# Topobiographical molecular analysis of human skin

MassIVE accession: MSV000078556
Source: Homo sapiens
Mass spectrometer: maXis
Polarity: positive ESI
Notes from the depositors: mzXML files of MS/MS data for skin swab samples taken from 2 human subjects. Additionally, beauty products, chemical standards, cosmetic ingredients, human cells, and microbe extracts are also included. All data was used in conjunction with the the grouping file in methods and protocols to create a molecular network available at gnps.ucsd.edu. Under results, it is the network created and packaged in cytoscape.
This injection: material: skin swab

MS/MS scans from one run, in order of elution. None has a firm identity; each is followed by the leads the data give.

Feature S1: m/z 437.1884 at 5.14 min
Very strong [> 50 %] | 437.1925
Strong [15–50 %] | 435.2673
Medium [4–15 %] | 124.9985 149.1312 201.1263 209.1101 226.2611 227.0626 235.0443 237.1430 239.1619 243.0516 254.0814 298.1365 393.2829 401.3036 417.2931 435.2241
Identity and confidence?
Best ion formula, uncertain: C24H30NaO6+. This ion alone may not settle the call.

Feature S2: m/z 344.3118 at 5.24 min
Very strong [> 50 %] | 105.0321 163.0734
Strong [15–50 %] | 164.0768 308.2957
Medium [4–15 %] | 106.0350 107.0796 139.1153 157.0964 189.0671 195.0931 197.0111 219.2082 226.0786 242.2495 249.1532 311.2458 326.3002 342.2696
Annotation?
Best ion formula, uncertain: C20H42NO3+. A better scan would help confirm this. Much of the strong signal is not assigned to this ion.

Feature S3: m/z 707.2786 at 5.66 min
Very strong [> 50 %] | 365.1348
Strong [15–50 %] | 366.1364
Medium [4–15 %] | 308.0843 339.2108 339.6834 364.1387 367.1373 409.0473 [C19H14NaO9+] 431.7552 456.4687 566.3422 579.2513
Weak [≤ 4 %] | 141.0968 149.0536 185.1294 285.1906 377.0132 505.3027
Best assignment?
Best ion formula, uncertain: C40H44NaO10+. This ion alone may not settle the call. (p = 0.58)

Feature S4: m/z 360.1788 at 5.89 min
Very strong [> 50 %] | 163.0742 [C10H11O2+ loss of C10H15NO3]
Strong [15–50 %] | 105.0319 [C7H5O+]
Medium [4–15 %] | 106.0343 164.0777
Best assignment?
[M+NH4]+ of C20H22O5; probably Di(propylene glycol) dibenzoate, CC(COCC(C)OC(=O)c1ccccc1)OC(=O)c1ccccc1 or a near isomer. Class: Benzene and substituted derivatives. (p = 0.83).
Structure candidates for C20H22O5 [M+NH4]+, most likely first: Di(propylene glycol) dibenzoate, CC(COCC(C)OC(=O)c1ccccc1)OC(=O)c1ccccc1: 31% | 2-(2-benzoyloxypropoxy)propyl benzoate, CC(COC(=O)c1ccccc1)OCC(C)OC(=O)c1ccccc1: 14% | 2-(1-benzoyloxypropan-2-yloxy)propyl benzoate, CC(COC(=O)c1ccccc1)OC(C)COC(=O)c1ccccc1: 6% | 3-(3-benzoyloxypropoxy)propyl benzoate, O=C(OCCCOCCCOC(=O)c1ccccc1)c1ccccc1: 4% | not listed: 45%

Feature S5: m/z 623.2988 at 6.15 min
Very strong [> 50 %] | 623.3029 [precursor]
Strong [15–50 %] | 365.1284
Medium [4–15 %] | 110.0710 139.0965 163.0755 [C10H11O2+] 181.1233 [C11H17O2+] 201.0331 233.0762 [C11H14NaO4+] 234.1276 251.1457 [C11H23O6+] 283.1489 338.2097 347.2217 [C21H31O4+] 366.1412 413.2275 [C23H34NaO5+] 471.3012 [C27H44NaO5+ loss of C3H4O7] 580.5773 621.3051
What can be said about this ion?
Best ion formula, uncertain: C30H48NaO12+. This ion alone may not settle the call. (p = 0.84)

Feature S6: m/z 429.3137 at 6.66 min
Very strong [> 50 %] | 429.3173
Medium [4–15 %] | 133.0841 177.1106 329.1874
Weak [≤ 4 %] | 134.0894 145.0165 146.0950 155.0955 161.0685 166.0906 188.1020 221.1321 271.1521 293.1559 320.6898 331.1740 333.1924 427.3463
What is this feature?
Best ion formula, uncertain: C22H46NaO6+. This ion alone may not settle the call.

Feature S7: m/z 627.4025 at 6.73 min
Very strong [> 50 %] | 325.1970
Strong [15–50 %] | 326.2010
Medium [4–15 %] | 128.9527 133.0921 243.1449 267.2184 291.1138 298.1849 324.8083 328.1960 337.1031 343.1994 385.2147 [C18H34NaO7+] 577.4445 612.4222 616.4407 624.4487 625.0249
Identity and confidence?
C32H60NaO10+; most likely C16H30O5 as [2M+Na]+. No structure assigned. This ion alone may not settle the call. (p = 0.74)

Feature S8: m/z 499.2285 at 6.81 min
Very strong [> 50 %] | 177.0909 [C11H13O2+]
Strong [15–50 %] | 105.0323 [C7H5O+] 178.0956 377.1945 [C21H29O6+ loss of C7H6O2]
Medium [4–15 %] | 106.0354 123.0420 [C7H7O2+] 243.1447 297.1609 337.0977 463.3333 497.2696 497.3123
Weak [≤ 4 %] | 102.0885 105.0771 263.1227 379.1976 442.0154 444.1036
Which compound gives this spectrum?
Best ion formula, uncertain: C28H35O8+. This ion alone may not settle the call. (p = 0.80)

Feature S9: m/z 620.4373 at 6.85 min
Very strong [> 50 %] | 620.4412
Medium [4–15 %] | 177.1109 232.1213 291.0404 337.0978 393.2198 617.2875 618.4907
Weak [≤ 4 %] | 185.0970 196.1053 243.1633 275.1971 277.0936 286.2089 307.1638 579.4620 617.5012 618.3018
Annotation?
Best ion formula, uncertain: C30H63NNaO10+. This ion alone may not settle the call.

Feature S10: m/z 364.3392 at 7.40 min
Very strong [> 50 %] | 151.0952 [C6H15O4+] 347.3142 [C20H43O4+ loss of NH3]
Strong [15–50 %] | 105.0304 133.0861 163.0717 164.0775 243.0977 348.3181
Medium [4–15 %] | 122.9068 134.0867 153.0879 165.0773 187.0659 197.2241 [C14H29+ loss of C6H17NO4] 223.2091 244.1027 319.2921 349.2996
Annotation?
C20H46NO4+; most likely C20H42O4 as [M+NH4]+. No structure assigned. A better scan would help confirm this. (p = 0.82).
Structure candidates for C20H42O4 [M+NH4]+, most likely first: 2-[2-(2-tetradecoxyethoxy)ethoxy]ethanol, CCCCCCCCCCCCCCOCCOCCOCCO: 36% | CC(C)CCCCCCCCCCCOCCOCCOCCO (in silico): 3% | not listed: 61%

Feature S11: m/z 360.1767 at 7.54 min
Very strong [> 50 %] | 163.0741 [C10H11O2+ loss of C10H15NO3]
Strong [15–50 %] | 105.0325 [C7H5O+] 164.0761
Medium [4–15 %] | 106.0352
Weak [≤ 4 %] | 107.0427 142.0762 163.9706 254.8617 289.1866 340.1674 356.3091
What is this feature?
[M+NH4]+ of C20H22O5; probably Di(propylene glycol) dibenzoate, CC(COCC(C)OC(=O)c1ccccc1)OC(=O)c1ccccc1 or a near isomer. Class: Benzene and substituted derivatives. (p = 0.82).
Structure candidates for C20H22O5 [M+NH4]+, most likely first: Di(propylene glycol) dibenzoate, CC(COCC(C)OC(=O)c1ccccc1)OC(=O)c1ccccc1: 34% | 2-(2-benzoyloxypropoxy)propyl benzoate, CC(COC(=O)c1ccccc1)OCC(C)OC(=O)c1ccccc1: 14% | 2-(1-benzoyloxypropan-2-yloxy)propyl benzoate, CC(COC(=O)c1ccccc1)OC(C)COC(=O)c1ccccc1: 6% | 3-(3-benzoyloxypropoxy)propyl benzoate, O=C(OCCCOCCCOC(=O)c1ccccc1)c1ccccc1: 4% | not listed: 42%

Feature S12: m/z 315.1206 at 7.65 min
Very strong [> 50 %] | 149.0593 [C9H9O2+ from *CCOC(=O)c1ccccc1]
Strong [15–50 %] | 105.0328 [C7H5O+ benzoyl] 313.1612
Medium [4–15 %] | 106.0330 107.0406 125.0986 150.0617 178.0966 217.1585 232.8852 313.1968
Annotation?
[M+H]+ of C18H18O5, probably Diethylene glycol dibenzoate, O=C(OCCOCCOC(=O)c1ccccc1)c1ccccc1. A better scan would help confirm this. (p = 0.77).
Structure candidates for C18H18O5 [M+H]+, most likely first: Diethylene glycol dibenzoate, O=C(OCCOCCOC(=O)c1ccccc1)c1ccccc1: 77% | not listed: 23%

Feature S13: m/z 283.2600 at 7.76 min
Very strong [> 50 %] | 247.2391 [C18H31+ loss of 2 H2O]
Strong [15–50 %] | 97.1007 [C7H13+ loss of C11H22O2] 107.0842 [C8H11+ loss of C10H24O2] 109.0984 125.0954 [C8H13O+ loss of C10H22O] 125.1319 [C9H17+ loss of C9H18O2] 135.1147 [C10H15+ loss of C8H20O2] 149.1306 [C11H17+ loss of C7H18O2] 151.1441 153.1265 [C10H17O+ loss of C8H18O] 163.1466 167.1451 181.1579 [C12H21O+ loss of C6H14O] 191.1781 209.1856 227.1980 [C14H27O2+ loss of C4H8] 248.2437 265.2517 [C18H33O+ loss of H2O]
Best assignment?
Best ion formula, uncertain: C18H35O2+. A better scan would help confirm this. (p = 0.77)

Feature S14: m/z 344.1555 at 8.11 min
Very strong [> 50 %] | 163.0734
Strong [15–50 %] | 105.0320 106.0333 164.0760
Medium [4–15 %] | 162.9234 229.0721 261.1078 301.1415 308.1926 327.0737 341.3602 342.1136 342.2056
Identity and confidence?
Tentatively Di(propylene glycol) dibenzoate, CC(COCC(C)OC(=O)c1ccccc1)OC(=O)c1ccccc1 or a related isomer (C20H22O5, [M+H]+). The selected precursor is its M+1 isotope peak. (p = 0.58)

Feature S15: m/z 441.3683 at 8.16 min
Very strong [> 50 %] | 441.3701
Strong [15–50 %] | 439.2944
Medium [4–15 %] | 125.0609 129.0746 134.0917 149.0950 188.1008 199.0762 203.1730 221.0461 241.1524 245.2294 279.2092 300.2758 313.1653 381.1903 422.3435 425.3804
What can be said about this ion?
Best ion formula, uncertain: C30H49O2+. A better scan would help confirm this.

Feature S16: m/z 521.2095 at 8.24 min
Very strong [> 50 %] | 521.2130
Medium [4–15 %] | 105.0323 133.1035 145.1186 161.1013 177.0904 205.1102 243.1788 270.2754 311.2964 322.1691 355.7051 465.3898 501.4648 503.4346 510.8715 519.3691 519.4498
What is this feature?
Best ion formula, uncertain: C28H34NaO8+. This ion alone may not settle the call.

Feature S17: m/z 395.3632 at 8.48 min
Very strong [> 50 %] | 395.3657 [precursor]
Strong [15–50 %] | 145.0992 [C11H13+]
Medium [4–15 %] | 91.0539 [C7H7+] 105.0688 [C8H9+] 121.0994 [C9H13+] 123.1158 [C9H15+] 132.0894 133.0989 [C10H13+] 147.1166 [C11H15+] 157.0996 [C12H13+] 159.1149 [C12H15+] 161.1312 [C12H17+] 163.1468 [C12H19+] 173.1304 [C13H17+] 195.1205 199.1488 [C15H19+ loss of C14H28] 227.1773 [C17H23+ loss of C12H24] 255.2074 [C19H27+ loss of C10H20]
Best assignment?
Best ion formula, uncertain: C29H47+. A better scan would help confirm this. (p = 0.79)

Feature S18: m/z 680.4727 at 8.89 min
Very strong [> 50 %] | 365.1334 383.1381 [C22H24O4P+] 439.2013 [C26H32O4P+] 663.4516 [C42H64O4P+ loss of NH3]
Strong [15–50 %] | 327.0771 337.1032 338.1076 366.1374 495.2621 [C30H40O4P+ loss of C12H27N] 664.4529
Medium [4–15 %] | 251.0427 [C12H12O4P+] 307.1066 384.1431 440.2043 496.2614 [C29H39NO4P+ loss of C13H28] 607.3875 [C38H56O4P+ loss of C4H11N] 608.3962 665.4568
What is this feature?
Best ion formula, uncertain: C42H67NO4P+. A better scan would help confirm this. (p = 0.55)

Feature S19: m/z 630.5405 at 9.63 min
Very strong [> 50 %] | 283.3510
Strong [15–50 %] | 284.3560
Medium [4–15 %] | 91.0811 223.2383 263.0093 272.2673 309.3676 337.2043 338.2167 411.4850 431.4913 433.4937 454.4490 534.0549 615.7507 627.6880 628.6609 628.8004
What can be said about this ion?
Best ion formula, uncertain: C38H73NNaO4+. This ion alone may not settle the call. Much of the strong signal is not assigned to this ion.

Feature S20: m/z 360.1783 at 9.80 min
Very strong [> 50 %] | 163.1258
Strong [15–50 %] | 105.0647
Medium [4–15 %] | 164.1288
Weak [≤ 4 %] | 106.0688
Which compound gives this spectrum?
Best ion formula, uncertain: C20H26NO5+. A better scan would help confirm this. Much of the strong signal is not assigned to this ion.
